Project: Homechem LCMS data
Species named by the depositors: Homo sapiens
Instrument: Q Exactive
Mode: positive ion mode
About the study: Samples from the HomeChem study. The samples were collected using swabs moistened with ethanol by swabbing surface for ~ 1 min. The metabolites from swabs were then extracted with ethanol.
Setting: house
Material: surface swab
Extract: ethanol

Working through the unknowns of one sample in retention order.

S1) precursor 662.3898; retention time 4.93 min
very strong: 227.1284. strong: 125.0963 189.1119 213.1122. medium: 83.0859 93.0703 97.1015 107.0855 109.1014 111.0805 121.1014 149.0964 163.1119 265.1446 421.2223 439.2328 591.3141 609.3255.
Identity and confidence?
Small ions: 149.0964 C10H13O+, 111.0805 C7H11O+, 109.1014 C8H13+, 107.0855 C8H11+, 97.1015 C7H13+, 93.0703 C7H9+, 83.0859 C6H11+. Candidate ion formulas, none certain: C36H56NO10+, score 0.21; C29H61NO13P+, score 0.09.

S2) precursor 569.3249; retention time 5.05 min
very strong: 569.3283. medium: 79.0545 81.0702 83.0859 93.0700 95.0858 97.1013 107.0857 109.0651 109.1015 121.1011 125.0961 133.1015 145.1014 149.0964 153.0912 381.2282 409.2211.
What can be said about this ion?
Small ions: 149.0964 C10H13O+, 145.1014 C11H13+, 109.1015 C8H13+, 109.0651 C7H9O+, 107.0857 C8H11+, 97.1013 C7H13+, 95.0858 C7H11+, 93.0700 C7H9+, 83.0859 C6H11+, 81.0702 C6H9+, 79.0545 C6H7+. Candidate ion formulas, none certain: C30H50O8P+, score 0.38; C32H45N2O7+, score 0.10.

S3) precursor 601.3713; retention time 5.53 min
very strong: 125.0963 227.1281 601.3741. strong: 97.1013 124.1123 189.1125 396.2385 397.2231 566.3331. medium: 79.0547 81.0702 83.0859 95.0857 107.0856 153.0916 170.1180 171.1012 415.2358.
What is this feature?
Best ion formula, uncertain: C30H53N2O10+. Estimated probability 0.56.
Peak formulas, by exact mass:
79.0547 C6H7+
81.0702 C6H9+
83.0859 C6H11+
95.0857 C7H11+
97.1013 C7H13+
107.0856 C8H11+
124.1123 C8H14N+
153.0916 C9H13O2+
170.1180 C9H16NO2+
171.1012 C9H15O3+
189.1125 C9H17O4+
227.1281 C12H19O4+
396.2385 C21H34NO6+
397.2231 C21H33O7+
566.3331 C30H48NO9+ loss of H2O + NH3
601.3741 C30H53N2O10+ (precursor)

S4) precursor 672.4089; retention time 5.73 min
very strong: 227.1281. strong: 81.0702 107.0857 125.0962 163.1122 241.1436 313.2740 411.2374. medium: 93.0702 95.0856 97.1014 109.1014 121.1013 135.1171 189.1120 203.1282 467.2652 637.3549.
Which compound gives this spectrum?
Small ions: 163.1122 C11H15O+, 135.1171 C10H15+, 109.1014 C8H13+, 107.0857 C8H11+, 97.1014 C7H13+, 95.0856 C7H11+, 93.0702 C7H9+, 81.0702 C6H9+. Candidate ion formulas, none certain: C36H59NNaO9+, score 0.08.

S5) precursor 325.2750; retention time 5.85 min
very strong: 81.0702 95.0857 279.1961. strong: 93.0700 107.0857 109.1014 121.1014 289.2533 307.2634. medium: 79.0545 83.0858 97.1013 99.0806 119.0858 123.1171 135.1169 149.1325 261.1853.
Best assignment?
Composition C20H37O3+; not identified further. Estimated probability 1.00.
Peak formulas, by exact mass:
79.0545 C6H7+
81.0702 C6H9+
83.0858 C6H11+
93.0700 C7H9+
95.0857 C7H11+
97.1013 C7H13+
99.0806 C6H11O+
107.0857 C8H11+
109.1014 C8H13+
119.0858 C9H11+
123.1171 C9H15+
135.1169 C10H15+
149.1325 C11H17+
289.2533 C20H33O+ loss of 2 H2O
307.2634 C20H35O2+ loss of H2O

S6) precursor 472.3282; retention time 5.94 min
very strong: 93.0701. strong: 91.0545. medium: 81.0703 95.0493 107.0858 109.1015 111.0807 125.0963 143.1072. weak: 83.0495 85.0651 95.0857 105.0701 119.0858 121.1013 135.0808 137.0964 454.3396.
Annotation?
Best ion formula, uncertain: C25H46NO7+. Estimated probability 0.62.
Peak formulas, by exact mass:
81.0703 C6H9+
83.0495 C5H7O+
85.0651 C5H9O+
91.0545 C7H7+
93.0701 C7H9+
95.0493 C6H7O+
95.0857 C7H11+
105.0701 C8H9+
107.0858 C8H11+
109.1015 C8H13+
111.0807 C7H11O+
119.0858 C9H11+
137.0964 C9H13O+
143.1072 C8H15O2+

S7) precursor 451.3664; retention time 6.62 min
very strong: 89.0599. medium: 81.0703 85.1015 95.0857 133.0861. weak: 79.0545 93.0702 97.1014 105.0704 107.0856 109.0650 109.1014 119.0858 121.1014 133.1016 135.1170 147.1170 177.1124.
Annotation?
Best ion formula, uncertain: C24H51O7+. This ion alone may not settle the call. Estimated probability 0.55.
Peak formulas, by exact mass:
79.0545 C6H7+
81.0703 C6H9+
85.1015 C6H13+
93.0702 C7H9+
95.0857 C7H11+
97.1014 C7H13+
105.0704 C8H9+
107.0856 C8H11+
109.0650 C7H9O+
109.1014 C8H13+
119.0858 C9H11+
135.1170 C10H15+
147.1170 C11H15+

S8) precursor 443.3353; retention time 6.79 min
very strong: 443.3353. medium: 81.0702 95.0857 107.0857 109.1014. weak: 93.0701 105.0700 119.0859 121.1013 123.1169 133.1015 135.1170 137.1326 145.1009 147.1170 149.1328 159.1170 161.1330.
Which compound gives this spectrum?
Best ion formula, uncertain: C23H48NaO6+. This ion alone may not settle the call. Estimated probability 0.72.
Peak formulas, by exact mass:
81.0702 C6H9+
93.0701 C7H9+
95.0857 C7H11+
105.0700 C8H9+
107.0857 C8H11+
109.1014 C8H13+
119.0859 C9H11+
123.1169 C9H15+
135.1170 C10H15+
137.1326 C10H17+
145.1009 C11H13+
147.1170 C11H15+
149.1328 C11H17+
159.1170 C12H15+
161.1330 C12H17+
443.3353 C23H48NaO6+ (precursor)

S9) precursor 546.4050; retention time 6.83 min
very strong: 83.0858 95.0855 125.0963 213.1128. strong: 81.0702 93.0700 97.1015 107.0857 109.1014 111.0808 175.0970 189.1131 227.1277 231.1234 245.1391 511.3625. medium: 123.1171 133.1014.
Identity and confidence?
Small ions: 123.1171 C9H15+, 111.0808 C7H11O+, 109.1014 C8H13+, 107.0857 C8H11+, 97.1015 C7H13+, 95.0855 C7H11+, 93.0700 C7H9+, 83.0858 C6H11+, 81.0702 C6H9+.

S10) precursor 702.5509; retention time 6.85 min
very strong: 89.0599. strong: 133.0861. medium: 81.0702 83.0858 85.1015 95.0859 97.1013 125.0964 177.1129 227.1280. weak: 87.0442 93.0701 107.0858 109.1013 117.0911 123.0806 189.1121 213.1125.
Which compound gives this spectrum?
Small ions: 117.0911 C6H13O2+, 109.1013 C8H13+, 107.0858 C8H11+, 97.1013 C7H13+, 95.0859 C7H11+, 93.0701 C7H9+, 89.0599 C4H9O2+, 87.0442 C4H7O2+, 85.1015 C6H13+, 83.0858 C6H11+, 81.0702 C6H9+. Often a marker: 89.0599 (polyethylene glycol unit); isomers are possible. Candidate ion formulas, none certain: C39H76NO9+, score 0.38.

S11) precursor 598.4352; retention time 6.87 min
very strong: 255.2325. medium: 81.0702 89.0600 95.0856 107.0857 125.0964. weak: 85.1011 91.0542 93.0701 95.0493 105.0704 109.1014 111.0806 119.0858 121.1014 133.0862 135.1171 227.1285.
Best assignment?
Small ions: 135.1171 C10H15+, 119.0858 C9H11+, 111.0806 C7H11O+, 109.1014 C8H13+, 107.0857 C8H11+, 95.0856 C7H11+, 93.0701 C7H9+, 89.0600 C4H9O2+, 81.0702 C6H9+. Candidate ion formulas, none certain: C33H60NO8+, score 0.15.

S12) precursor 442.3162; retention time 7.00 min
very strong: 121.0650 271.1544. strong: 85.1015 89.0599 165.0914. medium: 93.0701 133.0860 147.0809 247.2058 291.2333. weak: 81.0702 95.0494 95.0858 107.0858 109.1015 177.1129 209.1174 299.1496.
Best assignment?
C24H44NO6+; most likely C24H40O6 as [M+NH4]+. No structure assigned. Estimated probability 0.76.
Peak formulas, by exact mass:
81.0702 C6H9+
85.1015 C6H13+
93.0701 C7H9+
95.0494 C6H7O+
95.0858 C7H11+
107.0858 C8H11+
109.1015 C8H13+
121.0650 C8H9O+
147.0809 C10H11O+
165.0914 C10H13O2+
209.1174 C12H17O3+
247.2058 C17H27O+
271.1544 C14H23O5+
291.2333 C19H31O2+
299.1496 C15H23O6+

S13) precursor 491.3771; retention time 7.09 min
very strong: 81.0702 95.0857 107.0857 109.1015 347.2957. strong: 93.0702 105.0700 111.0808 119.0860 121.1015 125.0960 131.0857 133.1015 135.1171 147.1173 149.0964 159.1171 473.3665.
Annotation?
Mass differences fit H2O to 473.3665. Small ions: 159.1171 C12H15+, 149.0964 C10H13O+, 147.1173 C11H15+, 135.1171 C10H15+, 131.0857 C10H11+, 119.0860 C9H11+, 111.0808 C7H11O+, 109.1015 C8H13+, 107.0857 C8H11+, 105.0700 C8H9+, 95.0857 C7H11+, 93.0702 C7H9+, 81.0702 C6H9+. Candidate ion formulas, none certain: C29H52N2O2P+, score 0.55. If right, neutral C29H51N2O2P, [M+H]+.

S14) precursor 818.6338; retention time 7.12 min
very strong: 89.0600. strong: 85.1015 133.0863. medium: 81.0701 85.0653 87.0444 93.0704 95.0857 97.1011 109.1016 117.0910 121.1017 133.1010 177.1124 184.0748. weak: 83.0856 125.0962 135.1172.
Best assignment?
Small ions: 135.1172 C10H15+, 109.1016 C8H13+, 97.1011 C7H13+, 95.0857 C7H11+, 93.0704 C7H9+, 89.0600 C4H9O2+, 87.0444 C4H7O2+, 85.1015 C6H13+, 85.0653 C5H9O+, 83.0856 C6H11+, 81.0701 C6H9+. Often a marker: 89.0600 (polyethylene glycol unit); isomers are possible.

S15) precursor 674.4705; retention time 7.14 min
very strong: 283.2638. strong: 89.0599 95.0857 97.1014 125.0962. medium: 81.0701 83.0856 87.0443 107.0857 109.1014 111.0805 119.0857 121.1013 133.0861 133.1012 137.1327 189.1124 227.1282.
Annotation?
Small ions: 137.1327 C10H17+, 119.0857 C9H11+, 111.0805 C7H11O+, 109.1014 C8H13+, 107.0857 C8H11+, 97.1014 C7H13+, 95.0857 C7H11+, 89.0599 C4H9O2+, 87.0443 C4H7O2+, 83.0856 C6H11+, 81.0701 C6H9+. Often a marker: 89.0599 (polyethylene glycol unit); isomers are possible. Candidate ion formulas, none certain: C32H68NO13+, score 0.24.

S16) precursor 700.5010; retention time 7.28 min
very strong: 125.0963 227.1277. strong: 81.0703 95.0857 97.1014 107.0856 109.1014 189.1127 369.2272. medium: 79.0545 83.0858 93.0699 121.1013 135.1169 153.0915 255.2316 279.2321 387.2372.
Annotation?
Best ion formula, uncertain: C38H70NO10+.
Peak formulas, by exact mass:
79.0545 C6H7+
81.0703 C6H9+
83.0858 C6H11+
93.0699 C7H9+
95.0857 C7H11+
97.1014 C7H13+
107.0856 C8H11+
109.1014 C8H13+
135.1169 C10H15+
153.0915 C9H13O2+
189.1127 C9H17O4+
227.1277 C12H19O4+
255.2316 C16H31O2+
279.2321 C18H31O2+
369.2272 C20H33O6+
387.2372 C20H35O7+

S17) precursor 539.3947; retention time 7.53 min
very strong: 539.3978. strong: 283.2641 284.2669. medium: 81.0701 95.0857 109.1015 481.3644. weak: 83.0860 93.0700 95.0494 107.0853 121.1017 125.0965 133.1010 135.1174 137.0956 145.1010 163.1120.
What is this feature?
Small ions: 163.1120 C11H15O+, 145.1010 C11H13+, 135.1174 C10H15+, 109.1015 C8H13+, 107.0853 C8H11+, 95.0857 C7H11+, 95.0494 C6H7O+, 93.0700 C7H9+, 83.0860 C6H11+, 81.0701 C6H9+.

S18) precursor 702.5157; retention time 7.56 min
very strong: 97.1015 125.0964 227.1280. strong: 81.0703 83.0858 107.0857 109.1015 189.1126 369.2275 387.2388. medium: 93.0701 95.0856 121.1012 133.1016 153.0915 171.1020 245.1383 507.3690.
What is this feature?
Best ion formula, uncertain: C38H72NO10+.
Peak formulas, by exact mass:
81.0703 C6H9+
83.0858 C6H11+
93.0701 C7H9+
95.0856 C7H11+
97.1015 C7H13+
107.0857 C8H11+
109.1015 C8H13+
153.0915 C9H13O2+
171.1020 C9H15O3+
189.1126 C9H17O4+
227.1280 C12H19O4+
245.1383 C12H21O5+
369.2275 C20H33O6+
387.2388 C20H35O7+

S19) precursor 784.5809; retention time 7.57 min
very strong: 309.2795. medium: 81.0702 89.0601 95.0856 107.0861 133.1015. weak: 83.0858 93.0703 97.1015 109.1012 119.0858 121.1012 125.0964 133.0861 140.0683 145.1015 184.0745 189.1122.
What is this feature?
C40H82NO13+; most likely C40H78O13 as [M+NH4]+. No structure assigned. A better scan would help confirm this. Estimated probability 0.89.
Peak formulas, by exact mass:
81.0702 C6H9+
83.0858 C6H11+
89.0601 C4H9O2+
93.0703 C7H9+
95.0856 C7H11+
97.1015 C7H13+
107.0861 C8H11+
109.1012 C8H13+
119.0858 C9H11+
145.1015 C11H13+
189.1122 C9H17O4+
309.2795 C20H37O2+
Candidates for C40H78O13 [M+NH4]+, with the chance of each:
CCCCCCCCC=CCCCCCCCC(=O)OCCOCCOCCOCCOCCOCCOCCOCCOCCOCCOCCO (in silico): 16%
something else: 84%

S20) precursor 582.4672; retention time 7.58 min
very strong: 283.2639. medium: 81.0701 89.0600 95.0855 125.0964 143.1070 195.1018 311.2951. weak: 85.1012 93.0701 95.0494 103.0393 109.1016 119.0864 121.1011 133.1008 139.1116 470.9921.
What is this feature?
Small ions: 143.1070 C8H15O2+, 119.0864 C9H11+, 109.1016 C8H13+, 103.0393 C4H7O3+, 95.0855 C7H11+, 95.0494 C6H7O+, 93.0701 C7H9+, 89.0600 C4H9O2+, 85.1012 C6H13+, 81.0701 C6H9+. Often a marker: 89.0600 (polyethylene glycol unit); isomers are possible.

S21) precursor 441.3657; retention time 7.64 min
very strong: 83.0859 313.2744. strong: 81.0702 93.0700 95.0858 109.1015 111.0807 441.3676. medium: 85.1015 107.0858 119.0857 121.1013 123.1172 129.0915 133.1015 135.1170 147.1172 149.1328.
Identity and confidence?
Small ions: 149.1328 C11H17+, 147.1172 C11H15+, 135.1170 C10H15+, 129.0915 C7H13O2+, 123.1172 C9H15+, 119.0857 C9H11+, 111.0807 C7H11O+, 109.1015 C8H13+, 107.0858 C8H11+, 95.0858 C7H11+, 93.0700 C7H9+, 85.1015 C6H13+, 83.0859 C6H11+, 81.0702 C6H9+.

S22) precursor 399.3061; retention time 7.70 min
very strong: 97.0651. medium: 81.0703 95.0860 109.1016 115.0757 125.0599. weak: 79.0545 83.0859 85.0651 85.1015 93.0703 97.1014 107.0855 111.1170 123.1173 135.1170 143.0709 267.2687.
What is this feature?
Small ions: 143.0709 C7H11O3+, 125.0599 C7H9O2+, 115.0757 C6H11O2+, 109.1016 C8H13+, 97.1014 C7H13+, 97.0651 C6H9O+, 95.0860 C7H11+, 85.1015 C6H13+, 85.0651 C5H9O+, 83.0859 C6H11+, 81.0703 C6H9+, 79.0545 C6H7+.

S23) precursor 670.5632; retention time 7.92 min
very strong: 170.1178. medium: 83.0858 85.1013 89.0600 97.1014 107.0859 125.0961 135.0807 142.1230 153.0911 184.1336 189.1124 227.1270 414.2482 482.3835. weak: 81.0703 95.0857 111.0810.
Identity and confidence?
Candidate ion formulas, none certain: C39H76NO7+, score 0.84. If right, neutral C39H75NO7, [M+H]+. If C39H76NO7+: assigned ions: 482.3835 C28H52NO5+, 189.1124 C9H17O4+, 184.1336 C10H18NO2+, 170.1178 C9H16NO2+, 153.0911 C9H13O2+, 142.1230 C8H16NO+, 111.0810 C7H11O+, 107.0859 C8H11+, 97.1014 C7H13+, 95.0857 C7H11+, 85.1013 C6H13+, 83.0858 C6H11+, 81.0703 C6H9+.
